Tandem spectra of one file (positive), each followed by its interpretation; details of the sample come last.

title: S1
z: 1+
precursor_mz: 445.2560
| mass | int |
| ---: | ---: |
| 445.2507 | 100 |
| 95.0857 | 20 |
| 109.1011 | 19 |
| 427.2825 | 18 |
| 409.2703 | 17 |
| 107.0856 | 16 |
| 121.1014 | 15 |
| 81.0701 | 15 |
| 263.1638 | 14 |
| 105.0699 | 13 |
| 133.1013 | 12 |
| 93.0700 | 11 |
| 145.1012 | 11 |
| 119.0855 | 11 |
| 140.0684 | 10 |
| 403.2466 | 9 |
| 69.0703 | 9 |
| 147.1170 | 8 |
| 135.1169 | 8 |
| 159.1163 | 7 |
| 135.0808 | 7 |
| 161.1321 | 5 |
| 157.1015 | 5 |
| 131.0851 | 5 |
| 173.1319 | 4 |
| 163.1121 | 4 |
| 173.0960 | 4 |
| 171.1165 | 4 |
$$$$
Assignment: Precursor loses C2H2O to 403.2466. Fragments with one fitting formula: 173.1319 C13H17+, 171.1165 C13H15+, 163.1121 C11H15O+, 161.1321 C12H17+, 159.1163 C12H15+, 157.1015 C12H13+, 147.1170 C11H15+, 145.1012 C11H13+, 135.1169 C10H15+, 135.0808 C9H11O+, 133.1013 C10H13+, 131.0851 C10H11+, 121.1014 C9H13+, 119.0855 C9H11+, 109.1011 C8H13+, 107.0856 C8H11+, 105.0699 C8H9+, 95.0857 C7H11+, 93.0700 C7H9+, 81.0701 C6H9+, 69.0703 C5H9+. Eluted at 247 s.

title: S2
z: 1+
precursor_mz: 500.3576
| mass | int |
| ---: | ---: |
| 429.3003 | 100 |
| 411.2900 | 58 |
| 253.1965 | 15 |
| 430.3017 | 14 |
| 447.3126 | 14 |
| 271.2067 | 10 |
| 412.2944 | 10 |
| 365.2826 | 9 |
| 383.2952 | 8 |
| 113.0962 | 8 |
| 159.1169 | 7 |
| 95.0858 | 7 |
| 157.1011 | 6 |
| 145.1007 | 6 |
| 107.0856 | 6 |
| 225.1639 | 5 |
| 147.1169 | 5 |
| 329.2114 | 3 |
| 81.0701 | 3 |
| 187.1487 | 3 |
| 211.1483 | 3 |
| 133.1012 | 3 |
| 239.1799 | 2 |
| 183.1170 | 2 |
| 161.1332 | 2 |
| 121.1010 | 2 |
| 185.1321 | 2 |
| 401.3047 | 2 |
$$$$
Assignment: Tentatively CC(CCC(=O)C(O)C(O)CO)C1CCC2C3C(O)CC4CC(O)CCC4(C)C3CC(O)C12C or a related isomer (C27H46O7, [M+NH4]+). Eluted at 245 s.
Peaks:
  m/z 95.0858 C7H11+
  m/z 107.0856 C8H11+
  m/z 113.0962 C7H13O+
  m/z 145.1007 C11H13+
  m/z 147.1169 C11H15+
  m/z 157.1011 C12H13+
  m/z 159.1169 C12H15+
  m/z 225.1639 C17H21+
  m/z 271.2067 C19H27O+
  m/z 383.2952 C26H39O2+
  m/z 411.2900 C27H39O3+
  m/z 429.3003 C27H41O4+
  m/z 447.3126 C27H43O5+

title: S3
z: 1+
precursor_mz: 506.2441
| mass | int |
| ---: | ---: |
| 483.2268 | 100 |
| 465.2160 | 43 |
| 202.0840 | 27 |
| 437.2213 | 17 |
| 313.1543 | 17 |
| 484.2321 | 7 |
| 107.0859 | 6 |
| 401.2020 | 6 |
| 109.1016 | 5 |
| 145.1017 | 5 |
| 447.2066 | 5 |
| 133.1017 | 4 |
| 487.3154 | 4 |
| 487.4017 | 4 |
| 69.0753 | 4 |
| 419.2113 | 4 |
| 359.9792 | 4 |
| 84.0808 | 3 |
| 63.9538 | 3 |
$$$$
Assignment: Fragments with one fitting formula: 109.1016 C8H13+, 107.0859 C8H11+. Eluted at 250 s.

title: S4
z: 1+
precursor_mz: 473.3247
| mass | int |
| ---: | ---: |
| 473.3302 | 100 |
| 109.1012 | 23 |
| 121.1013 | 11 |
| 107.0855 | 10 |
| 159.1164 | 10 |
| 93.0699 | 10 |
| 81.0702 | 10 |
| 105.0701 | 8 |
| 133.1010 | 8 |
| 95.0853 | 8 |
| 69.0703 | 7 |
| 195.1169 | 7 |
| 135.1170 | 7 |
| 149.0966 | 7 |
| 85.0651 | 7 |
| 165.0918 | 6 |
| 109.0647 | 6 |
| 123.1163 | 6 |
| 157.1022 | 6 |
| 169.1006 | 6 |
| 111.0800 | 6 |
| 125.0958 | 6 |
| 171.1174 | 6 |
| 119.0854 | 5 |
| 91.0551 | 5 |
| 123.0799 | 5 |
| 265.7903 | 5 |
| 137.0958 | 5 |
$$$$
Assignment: Tentative formulas, best first: C29H45O5+ 0.53. If C29H45O5+: main product ions: 195.1169 C15H15+, 171.1174 C13H15+, 169.1006 C13H13+, 165.0918 C10H13O2+, 159.1164 C12H15+, 157.1022 C12H13+, 149.0966 C10H13O+, 137.0958 C9H13O+, 135.1170 C10H15+, 133.1010 C10H13+, 125.0958 C8H13O+, 123.1163 C9H15+, 123.0799 C8H11O+, 121.1013 C9H13+, 119.0854 C9H11+, 111.0800 C7H11O+, 109.1012 C8H13+, 109.0647 C7H9O+, 107.0855 C8H11+, 105.0701 C8H9+, 95.0853 C7H11+, 93.0699 C7H9+, 91.0551 C7H7+, 85.0651 C5H9O+, 81.0702 C6H9+, 69.0703 C5H9+. Eluted at 253 s.

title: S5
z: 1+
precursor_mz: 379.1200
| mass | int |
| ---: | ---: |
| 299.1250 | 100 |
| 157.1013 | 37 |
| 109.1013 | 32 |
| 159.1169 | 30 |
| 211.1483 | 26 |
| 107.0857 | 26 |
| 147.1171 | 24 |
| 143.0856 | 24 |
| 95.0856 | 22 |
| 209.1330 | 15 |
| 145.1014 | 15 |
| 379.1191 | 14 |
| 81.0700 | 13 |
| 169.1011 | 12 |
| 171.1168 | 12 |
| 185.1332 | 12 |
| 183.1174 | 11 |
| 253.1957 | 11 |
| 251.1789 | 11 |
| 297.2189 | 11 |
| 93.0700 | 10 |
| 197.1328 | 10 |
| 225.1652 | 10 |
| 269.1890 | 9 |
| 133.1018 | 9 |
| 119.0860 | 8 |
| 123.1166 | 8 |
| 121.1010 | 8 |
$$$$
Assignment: Fragments with one fitting formula: 171.1168 C13H15+, 169.1011 C13H13+, 159.1169 C12H15+, 157.1013 C12H13+, 147.1171 C11H15+, 145.1014 C11H13+, 143.0856 C11H11+, 133.1018 C10H13+, 123.1166 C9H15+, 121.1010 C9H13+, 119.0860 C9H11+, 109.1013 C8H13+, 107.0857 C8H11+, 95.0856 C7H11+, 93.0700 C7H9+, 81.0700 C6H9+. Eluted at 243 s.

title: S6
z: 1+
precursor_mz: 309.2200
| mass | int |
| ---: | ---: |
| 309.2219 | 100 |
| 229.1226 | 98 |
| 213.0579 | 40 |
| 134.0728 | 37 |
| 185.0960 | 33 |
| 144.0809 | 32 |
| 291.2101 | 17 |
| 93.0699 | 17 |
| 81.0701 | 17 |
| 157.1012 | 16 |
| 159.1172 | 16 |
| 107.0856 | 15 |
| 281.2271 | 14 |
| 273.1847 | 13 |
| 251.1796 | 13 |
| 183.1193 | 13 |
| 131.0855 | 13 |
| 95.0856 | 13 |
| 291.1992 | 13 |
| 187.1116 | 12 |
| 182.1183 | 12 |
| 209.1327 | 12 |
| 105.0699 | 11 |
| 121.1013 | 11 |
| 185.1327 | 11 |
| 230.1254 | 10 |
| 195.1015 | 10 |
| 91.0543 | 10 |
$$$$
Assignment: Best ion formula, uncertain: C22H29O+. This scan alone may not settle the call. Eluted at 250 s.
Peaks:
  m/z 81.0701 C6H9+
  m/z 91.0543 C7H7+
  m/z 93.0699 C7H9+
  m/z 95.0856 C7H11+
  m/z 105.0699 C8H9+
  m/z 107.0856 C8H11+
  m/z 121.1013 C9H13+
  m/z 131.0855 C10H11+
  m/z 134.0728 C9H10O+•
  m/z 157.1012 C12H13+
  m/z 159.1172 C12H15+
  m/z 185.0960 C13H13O+
  m/z 185.1327 C14H17+
  m/z 187.1116 C13H15O+
  m/z 209.1327 C16H17+
  m/z 251.1796 C19H23+
  m/z 281.2271 C21H29+
  m/z 291.2101 C22H27+
  m/z 309.2219 precursor

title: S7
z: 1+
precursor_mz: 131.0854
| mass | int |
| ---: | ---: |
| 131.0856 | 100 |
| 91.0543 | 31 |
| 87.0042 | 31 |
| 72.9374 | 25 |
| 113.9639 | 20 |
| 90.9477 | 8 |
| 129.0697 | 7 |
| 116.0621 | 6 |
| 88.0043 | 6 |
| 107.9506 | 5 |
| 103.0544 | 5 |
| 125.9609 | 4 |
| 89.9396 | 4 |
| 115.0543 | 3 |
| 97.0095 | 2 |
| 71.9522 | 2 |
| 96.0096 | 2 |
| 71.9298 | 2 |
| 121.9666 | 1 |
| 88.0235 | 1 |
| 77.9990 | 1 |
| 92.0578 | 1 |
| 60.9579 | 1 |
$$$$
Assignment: Best ion formula, uncertain: C10H11+. Eluted at 248 s.

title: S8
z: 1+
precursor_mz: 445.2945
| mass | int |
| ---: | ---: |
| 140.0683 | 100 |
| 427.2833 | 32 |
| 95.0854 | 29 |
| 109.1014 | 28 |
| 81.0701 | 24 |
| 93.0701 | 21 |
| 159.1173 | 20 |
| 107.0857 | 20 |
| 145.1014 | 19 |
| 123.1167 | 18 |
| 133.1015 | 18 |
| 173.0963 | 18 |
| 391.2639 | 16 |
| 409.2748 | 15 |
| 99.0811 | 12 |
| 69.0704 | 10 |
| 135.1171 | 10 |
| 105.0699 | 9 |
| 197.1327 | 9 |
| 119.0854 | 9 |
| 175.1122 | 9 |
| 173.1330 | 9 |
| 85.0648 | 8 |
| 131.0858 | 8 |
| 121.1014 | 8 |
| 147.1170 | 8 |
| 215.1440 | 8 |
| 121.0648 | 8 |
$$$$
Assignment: Composition C27H41O5+; not identified further. Eluted at 244 s.
Peaks:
  m/z 69.0704 C5H9+
  m/z 81.0701 C6H9+
  m/z 85.0648 C5H9O+
  m/z 93.0701 C7H9+
  m/z 95.0854 C7H11+
  m/z 99.0811 C6H11O+
  m/z 105.0699 C8H9+
  m/z 107.0857 C8H11+
  m/z 109.1014 C8H13+
  m/z 119.0854 C9H11+
  m/z 121.0648 C8H9O+
  m/z 121.1014 C9H13+
  m/z 123.1167 C9H15+
  m/z 131.0858 C10H11+
  m/z 133.1015 C10H13+
  m/z 135.1171 C10H15+
  m/z 145.1014 C11H13+
  m/z 147.1170 C11H15+
  m/z 159.1173 C12H15+
  m/z 173.0963 C12H13O+
  m/z 173.1330 C13H17+
  m/z 175.1122 C12H15O+
  m/z 197.1327 C15H17+
  m/z 215.1440 C15H19O+
  m/z 391.2639 C27H35O2+
  m/z 409.2748 C27H37O3+
  m/z 427.2833 C27H39O4+
Possible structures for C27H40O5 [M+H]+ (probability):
  CC1COC2(OC3CC4C5CCC6CC(O)CCC6(C)C5CC(=O)C4(C)C3C2C)C(=O)C1: 10%
  CC1COC2(OC3CC4C5CC(=O)C6CC(O)CCC6(C)C5CCC4(C)C3C2C)C(=O)C1: 8%
  none of these: 82%

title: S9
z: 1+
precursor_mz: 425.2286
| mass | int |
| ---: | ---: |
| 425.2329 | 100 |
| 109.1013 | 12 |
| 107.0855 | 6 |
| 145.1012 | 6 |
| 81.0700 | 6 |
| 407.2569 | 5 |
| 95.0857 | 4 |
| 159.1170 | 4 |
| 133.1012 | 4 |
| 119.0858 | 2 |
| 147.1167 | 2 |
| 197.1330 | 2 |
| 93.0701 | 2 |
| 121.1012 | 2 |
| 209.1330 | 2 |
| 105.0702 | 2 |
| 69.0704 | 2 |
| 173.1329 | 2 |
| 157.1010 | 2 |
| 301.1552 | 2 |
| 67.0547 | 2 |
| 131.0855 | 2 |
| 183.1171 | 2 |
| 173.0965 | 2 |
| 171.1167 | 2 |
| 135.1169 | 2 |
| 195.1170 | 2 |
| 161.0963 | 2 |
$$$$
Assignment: Fragments with one fitting formula: 173.1329 C13H17+, 171.1167 C13H15+, 159.1170 C12H15+, 157.1010 C12H13+, 147.1167 C11H15+, 145.1012 C11H13+, 135.1169 C10H15+, 133.1012 C10H13+, 131.0855 C10H11+, 121.1012 C9H13+, 119.0858 C9H11+, 109.1013 C8H13+, 107.0855 C8H11+, 105.0702 C8H9+, 95.0857 C7H11+, 93.0701 C7H9+, 81.0700 C6H9+, 69.0704 C5H9+, 67.0547 C5H7+. Tentative formulas, best first: C21H33N2O7+ 0.18. Eluted at 249 s.

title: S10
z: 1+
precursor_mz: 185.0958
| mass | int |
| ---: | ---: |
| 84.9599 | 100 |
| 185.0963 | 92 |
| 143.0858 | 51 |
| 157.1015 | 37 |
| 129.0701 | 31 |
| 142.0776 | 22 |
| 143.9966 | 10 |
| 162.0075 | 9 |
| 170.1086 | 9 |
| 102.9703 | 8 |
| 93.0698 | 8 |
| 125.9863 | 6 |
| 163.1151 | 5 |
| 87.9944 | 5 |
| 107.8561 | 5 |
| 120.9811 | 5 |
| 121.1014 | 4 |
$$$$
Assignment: Composition C13H13O+; not identified further. May be an in-source fragment. Eluted at 249 s.
Peaks:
  m/z 93.0698 C7H9+
  m/z 129.0701 C10H9+
  m/z 142.0776 C11H10+•
  m/z 143.0858 C11H11+
  m/z 157.1015 C12H13+
  m/z 185.0963 precursor

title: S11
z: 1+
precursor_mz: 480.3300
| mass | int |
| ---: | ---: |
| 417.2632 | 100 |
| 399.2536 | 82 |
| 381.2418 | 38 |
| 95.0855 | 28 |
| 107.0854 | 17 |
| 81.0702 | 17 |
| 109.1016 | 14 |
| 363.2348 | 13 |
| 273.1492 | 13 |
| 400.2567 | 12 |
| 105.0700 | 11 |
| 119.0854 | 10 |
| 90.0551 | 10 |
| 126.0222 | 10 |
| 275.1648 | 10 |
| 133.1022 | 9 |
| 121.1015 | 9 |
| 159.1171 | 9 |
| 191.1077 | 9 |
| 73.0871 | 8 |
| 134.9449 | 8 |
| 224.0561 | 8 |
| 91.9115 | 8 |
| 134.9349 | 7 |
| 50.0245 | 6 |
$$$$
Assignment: C27H46NO6+; most likely C27H42O6 as [M+NH4]+. No structure assigned. Eluted at 251 s.
Peaks:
  m/z 81.0702 C6H9+
  m/z 95.0855 C7H11+
  m/z 105.0700 C8H9+
  m/z 107.0854 C8H11+
  m/z 109.1016 C8H13+
  m/z 119.0854 C9H11+
  m/z 121.1015 C9H13+
  m/z 133.1022 C10H13+
  m/z 159.1171 C12H15+
  m/z 191.1077 C12H15O2+
  m/z 224.0561 C10H10NO5+
  m/z 275.1648 C17H23O3+
  m/z 381.2418 C25H33O3+
  m/z 399.2536 C25H35O4+
  m/z 417.2632 C25H37O5+

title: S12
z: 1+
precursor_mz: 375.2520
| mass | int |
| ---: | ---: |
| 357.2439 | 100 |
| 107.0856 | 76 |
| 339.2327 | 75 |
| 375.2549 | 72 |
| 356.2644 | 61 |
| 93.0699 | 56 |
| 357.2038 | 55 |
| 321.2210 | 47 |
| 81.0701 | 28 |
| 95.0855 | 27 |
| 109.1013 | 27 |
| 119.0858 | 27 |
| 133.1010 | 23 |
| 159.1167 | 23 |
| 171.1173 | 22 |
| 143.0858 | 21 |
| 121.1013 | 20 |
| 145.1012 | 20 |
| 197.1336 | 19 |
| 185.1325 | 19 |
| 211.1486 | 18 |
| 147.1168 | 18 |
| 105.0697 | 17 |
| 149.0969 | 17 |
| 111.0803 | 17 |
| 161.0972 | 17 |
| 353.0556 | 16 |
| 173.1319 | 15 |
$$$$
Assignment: Tentatively Digitoxigenin, CC12CCC(O)CC1CCC1C2CCC2(C)C(C3=CC(=O)OC3)CCC12O or a related isomer (C23H34O4, [M+H]+). Eluted at 249 s.
Peaks:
  m/z 81.0701 C6H9+
  m/z 93.0699 C7H9+
  m/z 95.0855 C7H11+
  m/z 105.0697 C8H9+
  m/z 107.0856 C8H11+
  m/z 109.1013 C8H13+
  m/z 111.0803 C7H11O+
  m/z 119.0858 C9H11+
  m/z 121.1013 C9H13+
  m/z 133.1010 C10H13+
  m/z 143.0858 C11H11+
  m/z 145.1012 C11H13+
  m/z 147.1168 C11H15+
  m/z 149.0969 C10H13O+
  m/z 159.1167 C12H15+
  m/z 171.1173 C13H15+
  m/z 173.1319 C13H17+
  m/z 185.1325 C14H17+
  m/z 211.1486 C16H19+
  m/z 321.2210 C23H29O+
  m/z 339.2327 C23H31O2+
  m/z 357.2439 C23H33O3+
  m/z 375.2549 precursor
Possible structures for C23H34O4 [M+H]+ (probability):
  Rostafuroxin, CC12CCC(O)CC1CCC1C2CCC2(C)C(O)(c3ccoc3)CCC12O: 18%
  Digitoxigenin, CC12CCC(O)CC1CCC1C2CCC2(C)C(C3=CC(=O)OC3)CCC12O: 17%
  CC12CCC(O)CC1CCC1(O)C2CCC2(C)C(C3=CC(=O)OC3)CCC21: 3%
  none of these: 62%

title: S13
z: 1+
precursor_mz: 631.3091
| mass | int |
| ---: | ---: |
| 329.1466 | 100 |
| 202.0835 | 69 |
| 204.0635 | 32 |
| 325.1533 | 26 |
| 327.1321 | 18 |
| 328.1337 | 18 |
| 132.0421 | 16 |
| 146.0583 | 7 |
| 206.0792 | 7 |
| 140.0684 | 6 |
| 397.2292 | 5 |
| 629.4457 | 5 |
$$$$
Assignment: Best ion formula, uncertain: C33H44N4NaO7+. Eluted at 251 s.
Peaks:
  m/z 132.0421 C6H7NNaO+
  m/z 140.0684 C5H11NNaO2+
  m/z 146.0583 C7H9NNaO+
  m/z 202.0835 C10H13NNaO2+
  m/z 204.0635 C9H11NNaO3+
  m/z 206.0792 C9H13NNaO3+
  m/z 325.1533 C17H22N2NaO3+
  m/z 327.1321 C16H20N2NaO4+
  m/z 328.1337 C22H18NO2+
  m/z 397.2292 C27H29N2O+
Possible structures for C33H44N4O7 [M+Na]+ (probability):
  CCC1=C(C)C(Cc2[nH]c(Cc3[nH]c(CC4NC(=O)C(C)=C4CCO)c(C)c3CCC(=O)O)c(CCC(=O)O)c2C)NC1=O: 25%
  none of these: 75%

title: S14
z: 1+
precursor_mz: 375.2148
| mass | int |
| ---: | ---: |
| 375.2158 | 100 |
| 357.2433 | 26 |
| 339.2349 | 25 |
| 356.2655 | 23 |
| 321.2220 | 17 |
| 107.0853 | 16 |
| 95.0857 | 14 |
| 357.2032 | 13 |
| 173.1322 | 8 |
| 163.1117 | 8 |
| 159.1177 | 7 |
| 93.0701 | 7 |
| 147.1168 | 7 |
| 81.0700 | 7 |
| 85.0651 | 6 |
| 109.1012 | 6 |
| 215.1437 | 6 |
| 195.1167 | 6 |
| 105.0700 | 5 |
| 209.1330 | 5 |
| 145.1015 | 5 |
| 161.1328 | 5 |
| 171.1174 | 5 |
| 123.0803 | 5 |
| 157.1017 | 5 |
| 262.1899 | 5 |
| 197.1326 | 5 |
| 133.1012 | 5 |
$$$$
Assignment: Composition C20H32NaO5+; not identified further. This scan alone may not settle the call. Eluted at 249 s.
Peaks:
  m/z 81.0700 C6H9+
  m/z 85.0651 C5H9O+
  m/z 93.0701 C7H9+
  m/z 95.0857 C7H11+
  m/z 105.0700 C8H9+
  m/z 107.0853 C8H11+
  m/z 109.1012 C8H13+
  m/z 123.0803 C8H11O+
  m/z 133.1012 C10H13+
  m/z 145.1015 C11H13+
  m/z 147.1168 C11H15+
  m/z 157.1017 C12H13+
  m/z 159.1177 C12H15+
  m/z 161.1328 C12H17+
  m/z 163.1117 C11H15O+
  m/z 171.1174 C13H15+
  m/z 173.1322 C13H17+
  m/z 195.1167 C15H15+
  m/z 197.1326 C15H17+
  m/z 215.1437 C15H19O+
  m/z 357.2032 C20H30NaO4+
  m/z 375.2158 precursor

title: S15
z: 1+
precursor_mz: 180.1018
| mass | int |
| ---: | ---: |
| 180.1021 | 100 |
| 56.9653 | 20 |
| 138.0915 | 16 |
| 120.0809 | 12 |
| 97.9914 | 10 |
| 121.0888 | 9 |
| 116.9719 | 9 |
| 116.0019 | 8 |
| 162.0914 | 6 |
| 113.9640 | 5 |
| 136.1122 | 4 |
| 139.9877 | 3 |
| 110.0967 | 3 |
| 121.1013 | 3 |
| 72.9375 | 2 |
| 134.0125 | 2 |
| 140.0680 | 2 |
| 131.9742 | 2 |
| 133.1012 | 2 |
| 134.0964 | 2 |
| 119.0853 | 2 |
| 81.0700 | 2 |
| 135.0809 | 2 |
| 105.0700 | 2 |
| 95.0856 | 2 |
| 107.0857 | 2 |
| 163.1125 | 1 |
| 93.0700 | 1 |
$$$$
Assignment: Composition C10H14NO2+; not identified further. This scan alone may not settle the call. Eluted at 252 s.

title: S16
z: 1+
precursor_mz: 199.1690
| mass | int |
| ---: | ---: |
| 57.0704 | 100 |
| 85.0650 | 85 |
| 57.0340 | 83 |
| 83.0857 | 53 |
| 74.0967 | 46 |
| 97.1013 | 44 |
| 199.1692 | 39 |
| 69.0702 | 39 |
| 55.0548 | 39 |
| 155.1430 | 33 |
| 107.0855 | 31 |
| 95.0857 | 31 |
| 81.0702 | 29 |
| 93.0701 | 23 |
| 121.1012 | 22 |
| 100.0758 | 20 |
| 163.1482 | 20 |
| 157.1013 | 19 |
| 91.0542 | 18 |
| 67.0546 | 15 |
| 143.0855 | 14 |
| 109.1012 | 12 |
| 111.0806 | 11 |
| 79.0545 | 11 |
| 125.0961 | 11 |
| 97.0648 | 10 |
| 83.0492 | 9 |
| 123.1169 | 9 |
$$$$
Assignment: C12H23O2+; most likely C12H22O2 as [M+H]+. No structure assigned. Eluted at 253 s.
Peaks:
  m/z 55.0548 C4H7+
  m/z 57.0340 C3H5O+
  m/z 57.0704 C4H9+
  m/z 67.0546 C5H7+
  m/z 69.0702 C5H9+
  m/z 79.0545 C6H7+
  m/z 81.0702 C6H9+
  m/z 83.0492 C5H7O+
  m/z 83.0857 C6H11+
  m/z 85.0650 C5H9O+
  m/z 91.0542 C7H7+
  m/z 93.0701 C7H9+
  m/z 95.0857 C7H11+
  m/z 97.0648 C6H9O+
  m/z 97.1013 C7H13+
  m/z 107.0855 C8H11+
  m/z 109.1012 C8H13+
  m/z 111.0806 C7H11O+
  m/z 121.1012 C9H13+
  m/z 123.1169 C9H15+
  m/z 125.0961 C8H13O+
  m/z 155.1430 C10H19O+
  m/z 163.1482 C12H19+
  m/z 199.1692 precursor

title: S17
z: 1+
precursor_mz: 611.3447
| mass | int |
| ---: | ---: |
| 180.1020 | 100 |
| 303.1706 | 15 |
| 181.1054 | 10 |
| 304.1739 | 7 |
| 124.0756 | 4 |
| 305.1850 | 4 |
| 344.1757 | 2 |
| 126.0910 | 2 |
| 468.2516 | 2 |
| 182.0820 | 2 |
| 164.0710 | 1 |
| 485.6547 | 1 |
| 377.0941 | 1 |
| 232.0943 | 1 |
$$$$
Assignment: Best ion formula, uncertain: C33H47N4O7+. Eluted at 253 s.
Peaks:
  m/z 124.0756 C7H10NO+
  m/z 180.1020 C10H14NO2+
  m/z 303.1706 C17H23N2O3+

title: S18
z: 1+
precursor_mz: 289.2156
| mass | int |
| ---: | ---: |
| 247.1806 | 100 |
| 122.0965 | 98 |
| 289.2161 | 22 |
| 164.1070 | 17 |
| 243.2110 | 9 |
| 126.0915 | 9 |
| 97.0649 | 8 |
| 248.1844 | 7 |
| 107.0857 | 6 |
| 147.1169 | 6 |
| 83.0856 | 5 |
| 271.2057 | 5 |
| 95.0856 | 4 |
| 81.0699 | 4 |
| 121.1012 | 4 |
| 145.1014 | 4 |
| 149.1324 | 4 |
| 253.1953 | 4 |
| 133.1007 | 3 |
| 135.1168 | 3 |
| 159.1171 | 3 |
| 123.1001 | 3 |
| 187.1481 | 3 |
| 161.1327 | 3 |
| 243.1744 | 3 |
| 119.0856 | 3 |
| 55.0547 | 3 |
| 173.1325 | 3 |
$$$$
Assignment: Composition C19H29O2+; not identified further. This scan alone may not settle the call. Much of the strong signal is not assigned to this ion. Eluted at 244 s.

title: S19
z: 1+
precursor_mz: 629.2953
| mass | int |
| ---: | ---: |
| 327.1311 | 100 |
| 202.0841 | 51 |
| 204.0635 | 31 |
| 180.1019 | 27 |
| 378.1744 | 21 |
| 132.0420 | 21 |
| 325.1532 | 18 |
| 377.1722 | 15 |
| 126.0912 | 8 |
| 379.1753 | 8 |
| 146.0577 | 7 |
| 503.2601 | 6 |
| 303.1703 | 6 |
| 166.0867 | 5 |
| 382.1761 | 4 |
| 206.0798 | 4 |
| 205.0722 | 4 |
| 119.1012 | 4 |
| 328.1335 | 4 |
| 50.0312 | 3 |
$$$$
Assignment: C33H42N4NaO7+; most likely C33H42N4O7 as [M+Na]+. No structure assigned. Eluted at 245 s.
Peaks:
  m/z 126.0912 C7H12NO+
  m/z 132.0420 C6H7NNaO+
  m/z 146.0577 C7H9NNaO+
  m/z 166.0867 C9H12NO2+
  m/z 180.1019 C10H14NO2+
  m/z 202.0841 C10H13NNaO2+
  m/z 204.0635 C9H11NNaO3+
  m/z 303.1703 C17H23N2O3+
  m/z 325.1532 C17H22N2NaO3+
  m/z 382.1761 C21H24N3O4+

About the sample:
Organism or sample type: Rattus norvegicus
Mass spectrometer: Q Exactive
Preparation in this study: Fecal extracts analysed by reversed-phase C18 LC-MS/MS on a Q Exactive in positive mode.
Material: feces
Setting: chronic disruption of rhythms
Treatment: control diet
Data set: ONR Primary - Rat - fecal
Accession: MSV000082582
